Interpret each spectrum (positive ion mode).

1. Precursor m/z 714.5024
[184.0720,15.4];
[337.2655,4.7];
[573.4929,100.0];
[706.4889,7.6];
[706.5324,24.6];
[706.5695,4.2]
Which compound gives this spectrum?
Tentative composition C39H73NO8P+. A better scan would help confirm this. Eluted at 135 s.

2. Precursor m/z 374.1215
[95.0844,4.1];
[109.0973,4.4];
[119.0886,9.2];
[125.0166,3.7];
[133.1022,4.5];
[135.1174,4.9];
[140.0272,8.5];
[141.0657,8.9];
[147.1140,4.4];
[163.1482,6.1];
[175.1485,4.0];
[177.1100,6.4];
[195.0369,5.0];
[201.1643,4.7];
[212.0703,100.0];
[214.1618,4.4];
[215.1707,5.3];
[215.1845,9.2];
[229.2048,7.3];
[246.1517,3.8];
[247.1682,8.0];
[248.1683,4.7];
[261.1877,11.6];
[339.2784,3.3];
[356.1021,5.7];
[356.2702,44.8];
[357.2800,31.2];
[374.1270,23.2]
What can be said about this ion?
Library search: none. No formula scored well. Precursor loses C6H10O5 to 212.0703. Fragments with one fitting formula: 163.1482 C12H19+. Eluted at 134 s.

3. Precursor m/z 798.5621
[184.0735,12.9];
[601.5209,47.1];
[739.4594,3.2];
[739.4912,1.5];
[742.5630,9.2] <C42H81NO7P+ (loss of C2O2)>;
[780.5585,16.9];
[798.5660,100.0] <C44H81NO9P+ (precursor)>
Identity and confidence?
Tentatively the lipid PC 36:4;O (C44H80NO9P, [M+H]+). Confidence 0.51. Eluted at 134 s.

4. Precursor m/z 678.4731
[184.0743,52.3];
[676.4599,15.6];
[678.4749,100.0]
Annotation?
C35H69NO9P+; most likely C35H68NO9P as [M+H]+. No structure assigned. Likely class: Glycerophospholipids. Confidence 0.77. Eluted at 128 s.

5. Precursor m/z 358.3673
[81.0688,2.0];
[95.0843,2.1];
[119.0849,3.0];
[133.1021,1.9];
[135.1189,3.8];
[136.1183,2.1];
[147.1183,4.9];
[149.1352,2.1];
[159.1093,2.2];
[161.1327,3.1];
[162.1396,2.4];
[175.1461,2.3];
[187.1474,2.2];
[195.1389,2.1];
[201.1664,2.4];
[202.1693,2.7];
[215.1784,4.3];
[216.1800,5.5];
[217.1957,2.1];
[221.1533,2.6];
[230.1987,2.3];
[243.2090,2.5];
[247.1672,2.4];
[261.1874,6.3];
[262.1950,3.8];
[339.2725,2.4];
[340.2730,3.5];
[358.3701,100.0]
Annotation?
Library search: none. No formula scored well. Eluted at 135 s.

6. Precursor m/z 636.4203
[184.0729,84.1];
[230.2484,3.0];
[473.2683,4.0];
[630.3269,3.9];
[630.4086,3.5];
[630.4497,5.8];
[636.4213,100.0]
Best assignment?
Tentative composition C32H63NO9P+. Confidence 0.52. Eluted at 136 s.
Ranked candidates for C32H63NO9P [M]+: CCCCCCCCCCCCCCCC(=O)OCCC(COP(=O)(O)OCC[N+](C)(C)C)OC(=O)CCCCCC=O: 14%; not listed: 86%

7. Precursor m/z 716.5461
[184.0720,57.8] <C5H15NO4P+>;
[575.5093,100.0] <C34H72O4P+>;
[701.4490,20.0]
Identity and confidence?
Tentatively the lipid PC O-32:2 (C40H78NO7P, [M+H]+). A better scan would help confirm this. Confidence 0.65. Eluted at 133 s.

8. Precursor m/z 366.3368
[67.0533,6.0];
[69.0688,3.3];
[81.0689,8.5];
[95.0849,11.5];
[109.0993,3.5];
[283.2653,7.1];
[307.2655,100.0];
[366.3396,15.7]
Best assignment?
The ion is C23H44NO2+. Eluted at 128 s.

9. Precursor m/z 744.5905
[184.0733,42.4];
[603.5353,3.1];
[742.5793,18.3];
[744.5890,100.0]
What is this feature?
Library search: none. Candidate ion formulas, none certain: C42H82NO9+ (94% of fragment height); C49H78NO4+ (94% of fragment height). Eluted at 129 s.

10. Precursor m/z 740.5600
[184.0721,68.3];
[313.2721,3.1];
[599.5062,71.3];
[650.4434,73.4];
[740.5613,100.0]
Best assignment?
Tentative composition C42H79NO7P+. Eluted at 129 s.

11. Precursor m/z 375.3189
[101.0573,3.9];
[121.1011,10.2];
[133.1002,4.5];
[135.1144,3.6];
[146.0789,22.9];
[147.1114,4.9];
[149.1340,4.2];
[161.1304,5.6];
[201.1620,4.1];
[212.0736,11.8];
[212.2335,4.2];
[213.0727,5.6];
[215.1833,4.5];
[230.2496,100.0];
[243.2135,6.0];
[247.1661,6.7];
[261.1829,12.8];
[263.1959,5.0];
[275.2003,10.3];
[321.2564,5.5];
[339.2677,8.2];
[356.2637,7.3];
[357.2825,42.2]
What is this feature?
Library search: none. No formula scored well. Fragments with one fitting formula: 146.0789 C6H12NO3+, 121.1011 C9H13+. Eluted at 134 s.

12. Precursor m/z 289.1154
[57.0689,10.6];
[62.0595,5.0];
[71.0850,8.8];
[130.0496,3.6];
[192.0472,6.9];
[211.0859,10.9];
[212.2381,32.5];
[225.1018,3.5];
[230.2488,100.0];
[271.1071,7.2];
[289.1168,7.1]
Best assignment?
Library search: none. No formula scored well. Fragments with one fitting formula: 71.0850 C5H11+, 62.0595 C2H8NO+, 57.0689 C4H9+. Eluted at 134 s.

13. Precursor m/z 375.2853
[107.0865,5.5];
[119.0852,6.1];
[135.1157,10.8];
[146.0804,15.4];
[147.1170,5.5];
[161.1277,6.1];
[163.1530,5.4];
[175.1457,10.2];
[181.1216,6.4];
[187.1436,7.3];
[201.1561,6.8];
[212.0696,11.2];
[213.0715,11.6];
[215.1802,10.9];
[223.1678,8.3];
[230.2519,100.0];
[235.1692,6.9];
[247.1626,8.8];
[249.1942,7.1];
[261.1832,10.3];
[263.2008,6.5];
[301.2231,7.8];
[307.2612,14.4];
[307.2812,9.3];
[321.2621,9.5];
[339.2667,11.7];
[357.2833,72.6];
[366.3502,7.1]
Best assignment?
Tentative composition C24H39O3+. Much of the strong signal is not assigned to this ion. Eluted at 135 s.

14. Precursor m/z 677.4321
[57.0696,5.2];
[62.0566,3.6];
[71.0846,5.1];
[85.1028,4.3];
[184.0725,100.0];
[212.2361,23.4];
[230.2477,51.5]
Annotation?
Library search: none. No formula scored well. Fragments with one fitting formula: 71.0846 C5H11+, 57.0696 C4H9+. Eluted at 131 s.

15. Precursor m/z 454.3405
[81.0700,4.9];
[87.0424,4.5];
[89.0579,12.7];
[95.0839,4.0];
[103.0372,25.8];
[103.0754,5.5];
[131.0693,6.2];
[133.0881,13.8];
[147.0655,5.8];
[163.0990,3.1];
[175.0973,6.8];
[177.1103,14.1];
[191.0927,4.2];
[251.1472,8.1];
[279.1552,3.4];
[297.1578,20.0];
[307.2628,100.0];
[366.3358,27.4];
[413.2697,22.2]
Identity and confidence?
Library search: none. No formula scored well. Fragments with one fitting formula: 103.0372 C4H7O3+, 89.0579 C4H9O2+. Eluted at 128 s.

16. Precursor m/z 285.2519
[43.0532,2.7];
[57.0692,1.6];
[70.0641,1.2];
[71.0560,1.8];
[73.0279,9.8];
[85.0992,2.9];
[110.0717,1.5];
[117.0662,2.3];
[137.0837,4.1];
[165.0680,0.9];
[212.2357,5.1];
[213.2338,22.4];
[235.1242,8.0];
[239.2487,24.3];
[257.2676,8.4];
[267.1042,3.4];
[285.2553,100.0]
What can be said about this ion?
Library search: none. No formula scored well. Precursor loses CH2O2 to 239.2487. Fragments with one fitting formula: 85.0992 C6H13+, 73.0279 C3H5O2+, 57.0692 C4H9+, 43.0532 C3H7+. Eluted at 136 s.

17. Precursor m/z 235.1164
[70.0645,41.0] <C4H8N+ pyrrolinium (proline/pyrrolidine immonium)>;
[82.0514,14.8];
[83.0506,16.0];
[110.0721,100.0];
[112.0492,9.9] <C4H6N3O+>;
[116.0712,10.1] <C5H10NO2+>;
[120.0542,7.7] <C6H6N3+>;
[123.0505,10.4];
[125.0707,5.2] <C6H9N2O+>;
[149.0706,5.7] <C8H9N2O+ (loss of C3H6N2O)>;
[156.0793,5.8];
[174.0672,12.3];
[174.0879,10.8];
[189.1121,16.1] <C10H13N4+ (loss of CH2O2)>;
[190.0677,9.7];
[217.1121,20.6]
Which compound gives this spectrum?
[M+H]+ of C11H14N4O2, probably Cyclo(his-pro), O=C1C(Cc2cnc[nH]2)N=C(O)C2CCCN12. Likely class: Carboxylic acids and derivatives. Confidence 0.89. Eluted at 136 s.
Ranked candidates: Cyclo(his-pro), O=C1C(Cc2cnc[nH]2)N=C(O)C2CCCN12 as [M+H]+: 89%; Pro-His, O=C(O)C(Cc1cnc[nH]1)NC(=O)C1CCCN1 as [M+H-H2O]+: 3%; not listed: 8%

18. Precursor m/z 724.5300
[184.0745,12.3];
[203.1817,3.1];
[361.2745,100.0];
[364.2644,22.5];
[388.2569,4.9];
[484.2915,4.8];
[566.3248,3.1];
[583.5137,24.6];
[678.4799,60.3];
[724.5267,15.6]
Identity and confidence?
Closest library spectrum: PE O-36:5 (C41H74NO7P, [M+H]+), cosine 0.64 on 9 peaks; too weak to name it. No formula scored well. Precursor loses C2H8NO4P to 583.5137. Eluted at 128 s.

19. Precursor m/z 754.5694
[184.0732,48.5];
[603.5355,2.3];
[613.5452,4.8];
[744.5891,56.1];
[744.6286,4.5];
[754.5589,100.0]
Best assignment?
Tentative composition C43H81NO7P+. Eluted at 129 s.

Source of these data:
Study design: Metabolites in vinegar were profiled by UPLC-QTOF-MS.
Preparation in this study: UPLC-QTOF-MS of vinegar, positive mode.
Run type: pooled QC
Method: positive mode UPLC-QTOF
Study: Analysis of metabolites in vinegar using UPLC-Qtof-MS
MassIVE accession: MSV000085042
